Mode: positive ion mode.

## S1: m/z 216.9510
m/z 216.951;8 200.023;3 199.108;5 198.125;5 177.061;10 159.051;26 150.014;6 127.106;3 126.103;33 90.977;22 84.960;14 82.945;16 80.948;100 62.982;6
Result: Reads as inorganic or metal-containing ion. This scan alone may not settle the call. It comes off at 13 s.

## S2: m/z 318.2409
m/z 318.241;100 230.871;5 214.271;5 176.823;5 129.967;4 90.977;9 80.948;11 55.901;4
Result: The ion is C18H33NNaO2+. Another ion of the same compound would help confirm this. It comes off at 311 s.

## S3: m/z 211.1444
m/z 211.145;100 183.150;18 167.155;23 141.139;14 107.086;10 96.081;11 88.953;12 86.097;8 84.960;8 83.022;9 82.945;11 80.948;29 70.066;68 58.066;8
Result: Likely formula C11H18N2O2 ([M+H]+, ion C11H19N2O2+). Likely class: Carboxylic acids and derivatives. It comes off at 151 s.
Annotated peaks: 58.066: C3H8N+; 70.066: C4H8N+; 86.097: C5H12N+; 96.081: C6H10N+; 107.086: C8H11+; 141.139: C8H17N2+ loss of C3H2O2; 167.155: C10H19N2+ loss of CO2; 183.150: C10H19N2O+ loss of CO; 211.145: precursor
Possible structures for C11H18N2O2 [M+H]+ (probability): Cyclo(proline-leucine), CC(C)CC1NC(=O)C2CCCN2C1=O, p=46%; other, p=54%

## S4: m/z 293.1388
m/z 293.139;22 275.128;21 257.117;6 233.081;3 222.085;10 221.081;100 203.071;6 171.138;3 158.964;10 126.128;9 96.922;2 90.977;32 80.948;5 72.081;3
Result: Tentative composition C16H21O5+. It comes off at 209 s.
Annotated peaks: 203.071: C12H11O3+ loss of C4H10O2; 221.081: C12H13O4+ loss of C4H8O; 257.117: C16H17O3+ loss of 2 H2O; 275.128: C16H19O4+ loss of H2O; 293.139: precursor
Possible structures for C16H20O5 [M+H]+ (probability): Coriandrone B, COc1cc2c(c3c1CC(O)C(C)(C)O3)C(=O)OC(C)C2, p=10%; Coriandrone A, COc1cc2c(c3c1CC(C(C)(C)O)O3)C(=O)OC(C)C2, p=4%; other, p=86%

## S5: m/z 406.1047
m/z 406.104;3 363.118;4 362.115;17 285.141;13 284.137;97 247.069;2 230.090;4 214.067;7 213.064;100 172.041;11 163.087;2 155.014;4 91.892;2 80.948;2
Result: Tentative composition C16H21N3NaO6S+. Likely class: Carboxylic acids and derivatives. It comes off at 27 s.
Annotated peaks: 213.064: C10H10N2NaO2+; 284.137: C14H19N3NaO2+; 362.115: C15H21N3NaO4S+ loss of CO2; 406.104: precursor
Possible structures for C16H21N3O6S [M+Na]+ (probability): amoxicilloic acid, CC1(C)SC(C(NC(=O)C(N)c2ccc(O)cc2)C(=O)O)NC1C(=O)O, p=45%; other, p=55%

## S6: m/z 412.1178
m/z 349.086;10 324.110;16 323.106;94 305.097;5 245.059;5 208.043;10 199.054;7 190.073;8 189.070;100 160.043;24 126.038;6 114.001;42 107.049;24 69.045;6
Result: Fragments with one fitting formula: 107.049 C7H7O+, 69.045 C3H5N2+. It comes off at 41 s.

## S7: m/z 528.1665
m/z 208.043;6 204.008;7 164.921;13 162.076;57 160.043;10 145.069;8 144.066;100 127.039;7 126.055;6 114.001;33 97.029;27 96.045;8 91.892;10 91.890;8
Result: Fragments with one fitting formula: 162.076 C6H12NO4+, 144.066 C6H10NO3+, 127.039 C6H7O3+, 126.055 C6H8NO2+, 97.029 C5H5O2+, 96.045 C5H6NO+. It comes off at 39 s.

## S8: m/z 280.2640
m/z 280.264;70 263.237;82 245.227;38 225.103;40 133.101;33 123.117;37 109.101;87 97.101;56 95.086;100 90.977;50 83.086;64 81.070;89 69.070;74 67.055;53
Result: The ion is C18H34NO+. Likely class: Fatty Acyls. It comes off at 371 s.
Annotated peaks: 67.055: C5H7+; 69.070: C5H9+; 81.070: C6H9+; 83.086: C6H11+; 95.086: C7H11+; 97.101: C7H13+; 109.101: C8H13+; 123.117: C9H15+; 133.101: C10H13+; 245.227: C18H29+ loss of H2O + NH3; 263.237: C18H31O+ loss of NH3; 280.264: precursor

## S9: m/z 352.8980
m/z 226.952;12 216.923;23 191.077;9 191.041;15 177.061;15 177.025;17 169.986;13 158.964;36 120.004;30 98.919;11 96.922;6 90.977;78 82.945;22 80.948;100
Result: Reads as inorganic or metal-containing ion. It comes off at 14 s.

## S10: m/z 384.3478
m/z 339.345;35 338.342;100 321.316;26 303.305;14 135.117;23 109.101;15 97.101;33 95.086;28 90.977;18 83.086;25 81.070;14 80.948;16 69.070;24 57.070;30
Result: Likely formula C23H45NO3 ([M+H]+, ion C23H46NO3+). This scan alone may not settle the call. It comes off at 422 s.
Annotated peaks: 57.070: C4H9+; 69.070: C5H9+; 81.070: C6H9+; 83.086: C6H11+; 95.086: C7H11+; 97.101: C7H13+; 109.101: C8H13+; 135.117: C10H15+; 303.305: C22H39+ loss of CH7NO3; 321.316: C22H41O+ loss of CH5NO2; 338.342: C22H44NO+ loss of CH2O2
Possible structures for C23H45NO3 [M+H]+ (probability): 23-amino-23-oxotricosanoic acid, NC(=O)CCCCCCCCCCCCCCCCCCCCCC(=O)O, p=14%; other, p=86%

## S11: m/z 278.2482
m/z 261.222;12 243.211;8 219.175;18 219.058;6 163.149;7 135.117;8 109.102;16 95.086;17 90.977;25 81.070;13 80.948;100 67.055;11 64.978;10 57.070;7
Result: Tentative composition C18H32NO+. Some main peaks are unassigned, so the spectrum may be mixed. It comes off at 321 s.

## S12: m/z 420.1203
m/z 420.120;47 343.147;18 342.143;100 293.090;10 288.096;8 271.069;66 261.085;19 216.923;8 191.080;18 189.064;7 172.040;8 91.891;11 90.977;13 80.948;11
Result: Tentative composition C17H23N3NaO6S+. It comes off at 139 s.
Annotated peaks: 189.064: C8H10N2NaO2+; 191.080: C8H12N2NaO2+; 261.085: C11H14N2NaO4+; 271.069: C12H12N2NaO4+; 288.096: C12H15N3NaO4+; 342.143: C16H21N3NaO4+ loss of CH2O2S; 420.120: precursor

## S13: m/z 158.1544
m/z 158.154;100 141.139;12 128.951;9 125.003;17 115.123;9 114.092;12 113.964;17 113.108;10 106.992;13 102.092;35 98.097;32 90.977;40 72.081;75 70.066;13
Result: Likely formula C9H19NO ([M+H]+, ion C9H20NO+). It comes off at 244 s.
Annotated peaks: 70.066: C4H8N+ loss of C5H12O; 72.081: C4H10N+ loss of C5H10O; 98.097: C6H12N+ loss of C3H8O; 102.092: C5H12NO+ loss of C4H8; 114.092: C6H12NO+ loss of C3H8; 158.154: precursor
Possible structures for C9H19NO [M+H]+ (probability): N-(2-methylpropyl)pentanamide, CCCCC(=O)NCC(C)C, p=11%; 3-methyl-N-(2-methylpropyl)butanamide, CC(C)CNC(=O)CC(C)C, p=8%; N,N-dibutylformamide, CCCCN(C=O)CCCC, p=4%; other, p=77%

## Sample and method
Organism or sample type: Homo sapiens
MS platform: Q Exactive
This injection: material: serum
Title: U19 T1000 Serum Untargeted Metabolomics
Tags: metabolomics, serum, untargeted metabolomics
